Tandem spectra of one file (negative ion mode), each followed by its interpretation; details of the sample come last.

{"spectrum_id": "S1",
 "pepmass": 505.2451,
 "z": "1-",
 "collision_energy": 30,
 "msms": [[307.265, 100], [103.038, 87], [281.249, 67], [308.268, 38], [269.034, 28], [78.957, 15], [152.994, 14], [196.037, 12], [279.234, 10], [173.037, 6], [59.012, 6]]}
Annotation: Tentative formulas, best first: C24H43O7P2- 0.53. If right, neutral C24H44O7P2, [M-H]-. Assuming C24H43O7P2-: fragments: 103.038 C4H7O3-, 78.957 O3P-, 59.012 C2H3O2-. Observed at 799 s.

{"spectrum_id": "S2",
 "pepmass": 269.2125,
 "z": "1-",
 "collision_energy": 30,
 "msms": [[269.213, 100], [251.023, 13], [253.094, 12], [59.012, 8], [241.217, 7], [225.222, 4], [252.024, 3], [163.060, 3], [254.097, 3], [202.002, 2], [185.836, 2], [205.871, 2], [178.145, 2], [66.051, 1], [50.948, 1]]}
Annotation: Mass differences fit CO to 241.217, CO2 to 225.222. Fragments with one fitting formula: 59.012 C2H3O2-. Observed at 800 s.

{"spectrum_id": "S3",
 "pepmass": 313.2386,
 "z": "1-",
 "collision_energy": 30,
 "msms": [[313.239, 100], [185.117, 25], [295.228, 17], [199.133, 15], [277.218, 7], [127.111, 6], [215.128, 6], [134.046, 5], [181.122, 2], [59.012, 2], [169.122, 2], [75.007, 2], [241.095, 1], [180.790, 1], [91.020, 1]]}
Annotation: Mass differences fit H2O to 295.228, 2 H2O to 277.218. Fragments with one fitting formula: 75.007 C2H3O3-, 59.012 C2H3O2-. Observed at 802 s.

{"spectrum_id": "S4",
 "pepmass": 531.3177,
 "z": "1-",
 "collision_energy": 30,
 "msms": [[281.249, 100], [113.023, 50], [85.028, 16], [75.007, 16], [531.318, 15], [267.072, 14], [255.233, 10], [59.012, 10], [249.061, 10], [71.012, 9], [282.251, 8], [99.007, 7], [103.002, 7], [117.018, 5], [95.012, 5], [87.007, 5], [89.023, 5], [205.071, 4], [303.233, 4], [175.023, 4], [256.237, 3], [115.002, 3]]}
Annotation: C27H47O10-; most likely C27H48O10 as [M-H]-. No structure assigned. Confidence 0.95. Observed at 802 s.
Peak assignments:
- 59.012: C2H3O2-
- 71.012: C3H3O2-
- 75.007: C2H3O3-
- 85.028: C4H5O2-
- 87.007: C3H3O3-
- 89.023: C3H5O3-
- 95.012: C5H3O2-
- 99.007: C4H3O3-
- 103.002: C3H3O4-
- 113.023: C5H5O3-
- 117.018: C4H5O4-
- 205.071: C8H13O6-
- 249.061: C9H13O8-
- 255.233: C16H31O2-
- 267.072: C9H15O9-
- 531.318: precursor
Structure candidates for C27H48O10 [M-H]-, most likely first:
- CCCCCCCCC=CCCCCCCCC(=O)OCC(O)COC1OC(C(=O)O)C(O)C(O)C1O (in silico): 0.08
- CCCCCCCCC=CCCCCCCCC(=O)OCC(CO)OC1OC(C(=O)O)C(O)C(O)C1O (in silico): 0.05
- CCCCCCCCC=CCCCCCCCC(=O)OC(CO)COC1OC(C(=O)O)C(O)C(O)C1O (in silico): 0.04
- not listed: 0.83

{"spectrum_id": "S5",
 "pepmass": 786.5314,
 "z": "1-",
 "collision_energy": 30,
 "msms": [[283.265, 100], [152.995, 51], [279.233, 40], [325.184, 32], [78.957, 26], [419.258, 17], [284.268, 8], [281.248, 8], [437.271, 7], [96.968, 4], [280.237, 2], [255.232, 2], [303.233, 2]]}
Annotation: Composition C42H77NO10P-; not identified further. Confidence 1.00. Observed at 804 s.
Peak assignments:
- 78.957: O3P-
- 96.968: H2O4P-
- 152.995: C3H6O5P-
- 281.248: C18H33O2-

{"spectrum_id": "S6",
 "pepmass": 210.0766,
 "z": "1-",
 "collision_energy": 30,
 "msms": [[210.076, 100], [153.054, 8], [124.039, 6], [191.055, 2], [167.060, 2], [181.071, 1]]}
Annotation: Ion formula probably C10H12NO4-. This scan alone may not settle the call. Confidence 0.80. Observed at 799 s.
Peak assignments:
- 124.039: C6H6NO2-
- 153.054: C8H9O3-
- 210.076: precursor

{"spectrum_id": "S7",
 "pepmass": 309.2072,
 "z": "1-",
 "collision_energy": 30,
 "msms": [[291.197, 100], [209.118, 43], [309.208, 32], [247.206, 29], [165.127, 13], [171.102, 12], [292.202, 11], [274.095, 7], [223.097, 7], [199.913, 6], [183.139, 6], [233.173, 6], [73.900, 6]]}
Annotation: Composition C18H29O4-; not identified further. Observed at 801 s.

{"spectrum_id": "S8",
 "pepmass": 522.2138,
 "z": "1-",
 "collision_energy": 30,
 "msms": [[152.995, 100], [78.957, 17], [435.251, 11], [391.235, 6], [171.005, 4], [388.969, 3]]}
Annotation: Tentative formulas, best first: C26H38NO6P2- 0.28. Observed at 803 s.

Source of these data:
Organism: Mus musculus
Instrument: Thermo Q Exactive Orbitrap
Run details: treatment: unilateral ischemia-reperfusion (UIR); method: negative mode; strain: C57BL/6; material: kidney; time: day 21 after surgery
Data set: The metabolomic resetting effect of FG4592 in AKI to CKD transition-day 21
